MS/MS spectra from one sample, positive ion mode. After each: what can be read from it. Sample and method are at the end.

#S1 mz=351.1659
75.0559  999 (C2H7N2O+); 84.0449  343 (C4H6NO+); 84.0813  319 (C5H10N+)
86.0969  616 (C5H12N+); 96.0447  56 (C5H6NO+); 102.0553  44 (C4H8NO2+)
110.0716  66 (C5H8N3+); 116.0709  40; 120.0809  690 (C8H10N+)
124.0394  121 (C6H6NO2+); 129.0659  486 (C5H9N2O2+); 129.1023  229 (C6H13N2O+)
130.0501  46 (C5H8NO3+); 136.0758  47 (C8H10NO+); 141.0658  226 (C6H9N2O2+)
152.0342  490 (C7H6NO3+ (C9H17N3O2 lost)); 158.0923  63 (C6H12N3O2+ (C10H11NO3 lost)); 166.0862  210 (C9H12NO2+ (C7H11N3O3 lost))
169.0607  877 (C7H9N2O3+ (C9H14N2O2 lost)); 186.0872  679 (C7H12N3O3+ (C9H11NO2 lost)); 217.0974  67 (C12H13N2O2+ (C4H10N2O3 lost))
231.1127  118 (C13H15N2O2+ (C3H8N2O3 lost)); 234.1233  79 (C12H16N3O2+ (C4H7NO3 lost)); 262.1186  48 (C13H16N3O3+ (C3H7NO2 lost))
271.1075  46 (C15H15N2O3+ (CH8N2O2 lost)); 277.1180  200 (C14H17N2O4+ (C2H6N2O lost)); 317.1127  64
334.1395  46 (C16H20N3O5+ (NH3 lost))
Call: [M+H]+ of C16H22N4O5; probably Gly-Gln-Phe, NCC(=O)NC(CCC(N)=O)C(=O)NC(Cc1ccccc1)C(=O)O or a near isomer. Confidence 0.75. Observed at 2.4 min.
Possible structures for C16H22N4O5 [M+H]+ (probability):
- Gly-Gln-Phe, NCC(=O)NC(CCC(N)=O)C(=O)NC(Cc1ccccc1)C(=O)O (75%)
- something else (25%)

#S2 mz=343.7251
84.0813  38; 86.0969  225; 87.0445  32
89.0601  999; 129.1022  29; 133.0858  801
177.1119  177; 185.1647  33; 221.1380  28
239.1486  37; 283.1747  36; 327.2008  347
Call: By mass alone: 133.0858 C6H13O3+, 89.0601 C4H9O2+, 86.0969 C5H12N+. Commonly read as 133.0858 (polyethylene glycol unit), 89.0601 (polyethylene glycol unit), 86.0969 (leucine or isoleucine immonium), though other structures fit. Observed at 3.2 min.

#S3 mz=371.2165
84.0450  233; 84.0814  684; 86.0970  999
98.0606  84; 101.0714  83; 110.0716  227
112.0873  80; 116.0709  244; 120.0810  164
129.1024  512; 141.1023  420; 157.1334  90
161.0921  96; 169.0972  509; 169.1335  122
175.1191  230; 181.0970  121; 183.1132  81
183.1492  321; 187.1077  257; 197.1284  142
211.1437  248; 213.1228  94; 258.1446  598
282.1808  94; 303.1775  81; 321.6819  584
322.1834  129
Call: By mass alone: 169.1335 C9H17N2O+, 169.0972 C8H13N2O2+, 161.0921 C6H13N2O3+, 157.1334 C8H17N2O+, 141.1023 C7H13N2O+, 129.1024 C6H13N2O+, 120.0810 C8H10N+, 116.0709 C5H10NO2+, 112.0873 C5H10N3+, 110.0716 C5H8N3+, 101.0714 C4H9N2O+, 98.0606 C5H8NO+, 86.0970 C5H12N+, 84.0814 C5H10N+, 84.0450 C4H6NO+. Commonly read as 120.0810 (phenylalanine immonium), 110.0716 (histidine immonium), 86.0970 (leucine or isoleucine immonium), though other structures fit. Observed at 2.5 min.

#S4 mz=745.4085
84.0450  56 (C4H6NO+); 84.0813  155 (C5H10N+); 86.0970  999 (C5H12N+)
101.0713  66 (C4H9N2O+); 129.1024  205 (C6H13N2O+); 136.0758  57 (C8H10NO+)
148.0603  78 (C5H10NO4+); 155.0450  56 (C6H7N2O3+); 172.0716  106 (C6H10N3O3+)
173.1285  363 (C8H17N2O2+); 183.1125  56 (C9H15N2O2+); 197.1284  113 (C10H17N2O2+)
199.1804  500 (C11H23N2O+); 201.1233  180 (C9H17N2O3+); 215.1389  91 (C10H19N2O3+)
227.1752  348 (C12H23N2O2+); 245.0766  79 (C9H13N2O6+); 256.0924  67 (C10H14N3O5+)
258.1446  62 (C11H20N3O4+); 262.1033  84 (C9H16N3O6+); 284.0875  84 (C11H14N3O6+)
302.0981  60 (C11H16N3O7+); 310.2123  389 (C16H28N3O3+); 319.1244  84
328.2225  181; 409.2807  126; 418.1935  89
519.2402  99 (C20H35N6O10+)
Call: Ion formula probably C32H57N8O12+. Confidence 0.61. Observed at 3.6 min.

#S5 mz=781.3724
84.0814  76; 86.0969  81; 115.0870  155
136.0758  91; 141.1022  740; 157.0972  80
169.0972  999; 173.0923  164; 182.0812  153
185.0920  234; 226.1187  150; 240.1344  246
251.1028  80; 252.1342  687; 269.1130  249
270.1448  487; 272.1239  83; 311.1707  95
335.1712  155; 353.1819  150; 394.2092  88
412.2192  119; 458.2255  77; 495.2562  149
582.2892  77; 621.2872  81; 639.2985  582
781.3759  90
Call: By mass alone: 173.0923 C7H13N2O3+, 169.0972 C8H13N2O2+, 157.0972 C7H13N2O2+, 141.1022 C7H13N2O+, 136.0758 C8H10NO+, 115.0870 C5H11N2O+, 86.0969 C5H12N+, 84.0814 C5H10N+. Observed at 2.8 min.

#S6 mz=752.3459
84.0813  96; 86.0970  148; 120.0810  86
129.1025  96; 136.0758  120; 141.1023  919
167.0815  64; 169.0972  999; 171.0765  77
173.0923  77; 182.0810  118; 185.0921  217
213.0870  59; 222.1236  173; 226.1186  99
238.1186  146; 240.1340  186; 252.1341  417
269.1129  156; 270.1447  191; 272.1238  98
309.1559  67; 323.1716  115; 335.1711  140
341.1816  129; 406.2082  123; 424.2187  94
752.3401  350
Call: By mass alone: 173.0923 C7H13N2O3+, 171.0765 C7H11N2O3+, 169.0972 C8H13N2O2+, 167.0815 C8H11N2O2+, 141.1023 C7H13N2O+, 136.0758 C8H10NO+, 129.1025 C6H13N2O+, 120.0810 C8H10N+, 86.0970 C5H12N+, 84.0813 C5H10N+. Observed at 3.3 min.

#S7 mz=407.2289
84.0450  109 (C4H6NO+); 84.0813  604 (C5H10N+); 86.0969  729 (C5H12N+)
101.0713  35; 101.1077  34; 102.0553  26
110.0716  47 (C5H8N3+); 116.0708  30; 120.0810  488 (C8H10N+)
129.1023  999 (C6H13N2O+); 130.0499  237 (C5H8NO3+); 133.0608  23
136.0757  45 (C8H10NO+); 143.1179  20; 147.0764  343 (C5H11N2O3+)
185.1647  26; 191.1177  29; 197.1648  104 (C11H21N2O+)
201.1237  21; 219.1490  36; 224.1759  30
225.1574  21; 233.1647  249 (C14H21N2O+ (C6H10N2O4 lost)); 242.1860  90 (C12H24N3O2+ (C8H7NO3 lost))
261.1595  78 (C15H21N2O2+ (C5H10N2O3 lost)); 279.1698  41 (C15H23N2O3+ (C5H8N2O2 lost)); 294.1447  65 (C14H20N3O4+ (C6H11NO lost))
349.1832  187
Call: Tentatively Phe-Leu-Gln, CC(C)CC(NC(=O)C(N)Cc1ccccc1)C(=O)NC(CCC(N)=O)C(=O)O or a related isomer (C20H30N4O5, [M+H]+). Confidence 0.51. Observed at 3.3 min.

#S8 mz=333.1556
83.0609  435 (C4H7N2+); 84.0449  251 (C4H6NO+); 84.0813  109 (C5H10N+)
86.0969  172 (C5H12N+); 101.0713  78 (C4H9N2O+); 110.0716  45 (C5H8N3+)
120.0809  84 (C8H10N+); 129.0659  53 (C5H9N2O2+); 129.1023  91 (C6H13N2O+)
130.0651  467 (C9H8N+); 132.0808  185 (C9H10N+); 146.0600  90 (C9H8NO+ (C7H13N3O3 lost))
153.0657  65 (C7H9N2O2+ (C9H12N2O2 lost)); 159.0915  153 (C10H11N2+ (C6H10N2O4 lost)); 170.0598  92 (C11H8NO+ (C5H13N3O3 lost))
187.0866  76 (C11H11N2O+ (C5H10N2O3 lost)); 188.0705  644 (C11H10NO2+ (C5H11N3O2 lost)); 205.0970  229 (C11H13N2O2+ (C5H8N2O2 lost))
217.1048  44; 225.1022  79 (C14H13N2O+ (C2H8N2O3 lost)); 252.1128  48 (C15H14N3O+ (CH7NO3 lost))
269.1393  113 (C15H17N4O+ (CH2O2 + H2O lost)); 270.1234  352 (C15H16N3O2+ (CH5NO2 lost)); 275.1098  999
280.1079  48 (C16H14N3O2+ (2 H2O + NH3 lost)); 298.1184  66 (C16H16N3O3+ (H2O + NH3 lost)); 315.1448  950 (C16H19N4O3+ (H2O lost))
316.1288  317 (C16H18N3O4+ (NH3 lost))
Call: Ion formula C16H21N4O4+; adduct and structure open. Confidence 1.00. Observed at 3.0 min.

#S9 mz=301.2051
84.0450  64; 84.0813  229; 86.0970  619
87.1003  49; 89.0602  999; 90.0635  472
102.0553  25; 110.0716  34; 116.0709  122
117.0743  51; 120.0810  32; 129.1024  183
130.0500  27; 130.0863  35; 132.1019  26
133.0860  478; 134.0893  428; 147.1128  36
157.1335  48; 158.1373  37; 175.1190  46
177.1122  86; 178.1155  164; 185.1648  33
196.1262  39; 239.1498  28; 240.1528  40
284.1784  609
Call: Precursor loses NH3 to 284.1784. By mass alone: 129.1024 C6H13N2O+, 89.0602 C4H9O2+, 86.0970 C5H12N+, 84.0813 C5H10N+, 84.0450 C4H6NO+. Commonly read as 89.0602 (polyethylene glycol unit), 86.0970 (leucine or isoleucine immonium), 84.0813 (lysine or pipecolate immonium), though other structures fit. Observed at 2.8 min.

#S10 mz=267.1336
84.0449  122 (C4H6NO+ (C9H13NO3 lost)); 84.0813  353 (C5H10N+ (C8H9NO4 lost)); 85.0846  25
86.0969  663 (C5H12N+ (C8H7NO4 lost)); 87.1002  56; 91.0546  29
101.0713  39; 103.0393  76 (C4H7O3+ (C9H12N2O lost)); 110.0716  31
112.0871  27; 116.0708  60 (C5H10NO2+ (C8H9NO2 lost)); 120.0809  783 (C8H10N+ (C5H9NO4 lost))
129.1023  698 (C6H13N2O+ (C7H6O3 lost)); 130.1057  55; 136.0757  34
141.1022  58 (C7H13N2O+ (C6H6O3 lost)); 157.1336  35; 158.0938  37
166.0862  999 (C9H12NO2+ (C4H7NO2 lost)); 169.0971  82 (C8H13N2O2+ (C5H6O2 lost)); 170.0601  24
175.1189  116; 176.1068  24; 177.1020  26
203.1180  43 (C12H15N2O+ (CH2O2 + H2O lost)); 221.1284  190 (C12H17N2O2+ (CH2O2 lost)); 249.1236  112 (C13H17N2O3+ (H2O lost))
267.1334  269 (C13H19N2O4+ precursor)
Call: [M+H]+ of C13H18N2O4; probably H-Thr-Phe-OH, CC(O)C(N)C(=O)NC(Cc1ccccc1)C(=O)O or a near isomer. Likely class: Carboxylic acids and derivatives. Confidence 0.71. Observed at 2.4 min.
Possible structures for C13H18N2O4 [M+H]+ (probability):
- H-Thr-Phe-OH, CC(O)C(N)C(=O)NC(Cc1ccccc1)C(=O)O (28%)
- something else (72%)

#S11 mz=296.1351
84.0813  55 (C5H10N+); 86.0969  147 (C5H12N+); 87.1002  46
129.1023  42 (C6H13N2O+ (C6H5N3O3 lost)); 164.0930  999 (C7H10N5+ (C5H8O4 lost)); 296.1349  188 (C12H18N5O4+ precursor)
Call: Tentatively N6,N6-Dimethyladenosine, CN(C)c1ncnc2c1ncn2C1OC(CO)C(O)C1O or a related isomer (C12H17N5O4, [M+H]+). Likely class: Purine nucleosides. Confidence 0.64. Observed at 2.4 min.
Possible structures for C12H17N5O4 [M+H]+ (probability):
- n6-ethyladenosine, CCNc1ncnc2c1ncn2C1OC(CO)C(O)C1O (30%)
- N6,N6-Dimethyladenosine, CN(C)c1ncnc2c1ncn2C1OC(CO)C(O)C1O (7%)
- something else (63%)

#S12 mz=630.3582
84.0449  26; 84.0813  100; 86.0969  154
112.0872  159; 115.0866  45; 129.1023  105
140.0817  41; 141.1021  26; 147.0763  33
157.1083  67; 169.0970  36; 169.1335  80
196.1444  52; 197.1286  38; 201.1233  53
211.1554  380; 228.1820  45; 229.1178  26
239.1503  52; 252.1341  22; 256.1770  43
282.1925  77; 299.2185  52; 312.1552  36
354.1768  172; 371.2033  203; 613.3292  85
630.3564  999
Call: By mass alone: 169.1335 C9H17N2O+, 169.0970 C8H13N2O2+, 157.1083 C6H13N4O+, 147.0763 C5H11N2O3+, 141.1021 C7H13N2O+, 140.0817 C6H10N3O+, 129.1023 C6H13N2O+, 115.0866 C5H11N2O+, 112.0872 C5H10N3+, 86.0969 C5H12N+, 84.0813 C5H10N+, 84.0449 C4H6NO+. Commonly read as 86.0969 (leucine or isoleucine immonium), 84.0813 (lysine or pipecolate immonium), though other structures fit. Observed at 2.6 min.

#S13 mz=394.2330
84.0449  39; 84.0813  102 (C5H10N+); 86.0969  999 (C5H12N+)
102.0553  23; 110.0715  22; 117.1024  28
120.0809  186 (C8H10N+); 129.1023  156 (C6H13N2O+); 136.0757  82 (C8H10NO+)
165.0546  55 (C9H9O3+); 166.0862  64 (C9H12NO2+); 182.0811  107 (C9H12NO3+)
183.1127  50 (C9H15N2O2+); 185.1647  858 (C10H21N2O+); 201.1233  69 (C9H17N2O3+ (C11H15NO2 lost))
211.1078  21; 213.1595  295 (C11H21N2O2+ (C9H11NO3 lost)); 228.1339  22
233.1646  36; 281.1485  28; 295.1657  29
Call: Ion C20H32N3O5+, likely [M+H]+ of C20H31N3O5; structure open. A better scan would help confirm this. Confidence 0.86. Observed at 3.6 min.

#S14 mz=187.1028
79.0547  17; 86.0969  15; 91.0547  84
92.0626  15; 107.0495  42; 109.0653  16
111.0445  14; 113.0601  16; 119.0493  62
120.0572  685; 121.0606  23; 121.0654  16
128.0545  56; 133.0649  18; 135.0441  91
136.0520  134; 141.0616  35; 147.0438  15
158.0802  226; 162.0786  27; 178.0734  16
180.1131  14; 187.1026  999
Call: No annotation. Observed at 2.5 min.

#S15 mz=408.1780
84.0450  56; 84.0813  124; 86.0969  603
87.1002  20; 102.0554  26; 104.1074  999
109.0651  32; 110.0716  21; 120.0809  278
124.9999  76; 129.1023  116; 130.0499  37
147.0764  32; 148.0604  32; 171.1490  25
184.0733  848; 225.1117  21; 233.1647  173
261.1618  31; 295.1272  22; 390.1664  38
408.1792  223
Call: By mass alone: 129.1023 C6H13N2O+, 120.0809 C8H10N+, 104.1074 C5H14NO+, 86.0969 C5H12N+, 84.0813 C5H10N+, 84.0450 C4H6NO+. Commonly read as 120.0809 (phenylalanine immonium), 104.1074 (choline), though other structures fit. Observed at 3.2 min.

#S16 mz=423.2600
84.0450  60 (C4H6NO+); 84.0814  703 (C5H10N+); 86.0970  279 (C5H12N+)
101.1078  45 (C5H13N2+); 102.0554  32; 110.0717  36
120.0810  86 (C8H10N+); 129.1024  999 (C6H13N2O+); 130.0499  27
136.0758  126 (C8H10NO+); 143.1180  23; 148.0605  21
182.0811  24; 197.1649  68 (C11H21N2O+); 224.1758  31
225.1588  22; 242.1862  89 (C12H24N3O2+ (C9H11NO3 lost)); 247.1445  20
249.1595  29; 295.1652  38; 423.2610  190 (C21H35N4O5+ precursor)
Call: Tentatively Lys-Leu-Tyr, CC(C)CC(NC(=O)C(N)CCCCN)C(=O)NC(Cc1ccc(O)cc1)C(=O)O or a related isomer (C21H34N4O5, [M+H]+). Confidence 0.52. Observed at 2.4 min.
Possible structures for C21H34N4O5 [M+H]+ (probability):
- Lys-Leu-Tyr, CC(C)CC(NC(=O)C(N)CCCCN)C(=O)NC(Cc1ccc(O)cc1)C(=O)O (24%)
- Lys-Ile-Tyr, CCC(C)C(NC(=O)C(N)CCCCN)C(=O)NC(Cc1ccc(O)cc1)C(=O)O (13%)
- Leu-Lys-Tyr, CC(C)CC(N)C(=O)NC(CCCCN)C(=O)NC(Cc1ccc(O)cc1)C(=O)O (11%)
- something else (52%)

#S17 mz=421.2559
84.0449  33 (C4H6NO+); 84.0813  71 (C5H10N+); 86.0969  126 (C5H12N+)
88.0761  33 (C4H10NO+); 110.0715  34 (C5H8N3+); 112.0871  190 (C5H10N3+)
115.0868  52 (C5H11N2O+); 116.0708  45 (C5H10NO2+); 120.0808  44 (C8H10N+)
129.1023  66 (C6H13N2O+); 136.0756  41 (C8H10NO+); 140.0817  85 (C6H10N3O+)
157.1083  154 (C6H13N4O+); 168.1495  31 (C9H18N3+); 169.1334  180 (C9H17N2O+)
175.1189  57 (C6H15N4O2+); 187.1075  37 (C8H15N2O3+); 196.1443  54 (C10H18N3O+)
197.1283  43 (C10H17N2O2+); 211.1552  438 (C10H19N4O+); 228.1817  130 (C10H22N5O+ (C10H11NO3 lost))
239.1499  40 (C11H19N4O2+ (C9H14N2O2 lost)); 256.1764  119 (C11H22N5O2+ (C9H11NO2 lost)); 257.1604  134 (C11H21N4O3+ (C9H12N2O lost))
274.1869  227 (C11H24N5O3+ (C9H9NO lost)); 363.1622  54; 404.2288  117 (C20H30N5O4+ (NH3 lost))
421.2549  999 (C20H33N6O4+ precursor)
Call: Tentatively Arg-Val-Phe, CC(C)C(NC(=O)C(N)CCCN=C(N)N)C(=O)NC(Cc1ccccc1)C(=O)O or a related isomer (C20H32N6O4, [M+H]+). Confidence 0.64. Observed at 2.7 min.
Possible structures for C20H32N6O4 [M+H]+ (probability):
- Arg-Val-Phe, CC(C)C(NC(=O)C(N)CCCN=C(N)N)C(=O)NC(Cc1ccccc1)C(=O)O (64%)
- something else (36%)

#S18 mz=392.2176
84.0449  73 (C4H6NO+); 84.0813  130 (C5H10N+); 86.0969  725 (C5H12N+)
98.0605  39; 102.0553  62 (C4H8NO2+); 104.0532  31
110.0716  44 (C5H8N3+); 116.0708  325 (C5H10NO2+); 120.0810  171 (C8H10N+)
129.1023  112 (C6H13N2O+); 132.1019  57 (C6H14NO2+); 136.0757  345 (C8H10NO+)
150.0584  39; 166.0862  77 (C9H12NO2+); 167.0812  89 (C8H11N2O2+)
181.0970  47 (C9H13N2O2+); 182.0811  44 (C9H12NO3+); 183.1491  168 (C10H19N2O+)
209.0918  34; 211.1440  148 (C11H19N2O2+ (C9H11NO3 lost)); 215.1390  153 (C10H19N2O3+ (C10H11NO2 lost))
243.1338  90 (C11H19N2O4+ (C9H11NO lost)); 249.1596  166 (C14H21N2O2+ (C6H9NO3 lost)); 261.0898  44
272.1715  45; 277.1548  36; 279.1338  999 (C14H19N2O4+ (C6H11NO lost))
392.2171  128 (C20H30N3O5+ precursor)
Call: Tentatively Ile-Pro-Tyr, CCC(C)C(N)C(=O)N1CCCC1C(=O)NC(Cc1ccc(O)cc1)C(=O)O or a related isomer (C20H29N3O5, [M+H]+). Confidence 0.50. Observed at 3.5 min.

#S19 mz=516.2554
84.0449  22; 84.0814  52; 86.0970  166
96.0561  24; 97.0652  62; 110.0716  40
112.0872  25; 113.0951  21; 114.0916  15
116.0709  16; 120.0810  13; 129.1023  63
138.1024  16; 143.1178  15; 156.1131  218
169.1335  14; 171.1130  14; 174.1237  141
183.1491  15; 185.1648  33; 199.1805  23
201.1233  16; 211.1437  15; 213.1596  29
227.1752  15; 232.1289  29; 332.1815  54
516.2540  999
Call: By mass alone: 174.1237 C7H16N3O2+, 171.1130 C8H15N2O2+, 169.1335 C9H17N2O+, 156.1131 C7H14N3O+, 143.1178 C7H15N2O+, 138.1024 C7H12N3+, 129.1023 C6H13N2O+, 120.0810 C8H10N+, 116.0709 C5H10NO2+, 114.0916 C6H12NO+, 112.0872 C5H10N3+, 110.0716 C5H8N3+, 97.0652 C6H9O+, 96.0561 C4H6N3+, 86.0970 C5H12N+, 84.0814 C5H10N+, 84.0449 C4H6NO+. Commonly read as 110.0716 (histidine immonium), 86.0970 (leucine or isoleucine immonium), 84.0814 (lysine or pipecolate immonium), though other structures fit. Ranked ion formulas (unconfirmed): C23H38N3O10+ (100% of fragment height). Observed at 3.1 min.

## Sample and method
Species named by the depositors: Lingulodinium
MS platform: Q Exactive
Method: positive mode
Material: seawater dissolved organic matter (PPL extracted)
Setting: coastal pier, red tide bloom
Study: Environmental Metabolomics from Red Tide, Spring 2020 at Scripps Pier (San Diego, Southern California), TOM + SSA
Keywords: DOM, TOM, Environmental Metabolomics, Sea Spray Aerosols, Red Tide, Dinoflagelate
